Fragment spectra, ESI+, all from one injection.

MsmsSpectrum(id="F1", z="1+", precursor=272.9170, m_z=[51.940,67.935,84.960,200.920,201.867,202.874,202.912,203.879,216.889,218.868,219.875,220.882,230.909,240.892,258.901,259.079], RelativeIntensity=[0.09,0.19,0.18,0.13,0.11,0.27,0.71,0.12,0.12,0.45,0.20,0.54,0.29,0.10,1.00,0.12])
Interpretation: Likely inorganic or metal-containing ion. The spectrum may be mixed. Eluted at 10.1 min. Energy setting: 32.

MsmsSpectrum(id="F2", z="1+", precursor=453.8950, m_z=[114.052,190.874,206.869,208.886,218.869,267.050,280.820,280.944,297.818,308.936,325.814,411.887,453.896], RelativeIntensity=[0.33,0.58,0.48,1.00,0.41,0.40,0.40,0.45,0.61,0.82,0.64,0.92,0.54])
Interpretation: Likely inorganic or metal-containing ion. Eluted at 10.1 min. Energy setting: 32.

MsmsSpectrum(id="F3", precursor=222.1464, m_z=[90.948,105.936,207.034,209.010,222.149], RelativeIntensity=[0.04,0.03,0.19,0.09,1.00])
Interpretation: Likely siloxane background ion. Eluted at 10.1 min. Energy setting: 32.

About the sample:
Sample origin: Homo sapiens
Acquired on: Thermo Q Exactive HF-X Orbitrap
Material: NIST SRM 1950 blood plasma
Run type: standard
Run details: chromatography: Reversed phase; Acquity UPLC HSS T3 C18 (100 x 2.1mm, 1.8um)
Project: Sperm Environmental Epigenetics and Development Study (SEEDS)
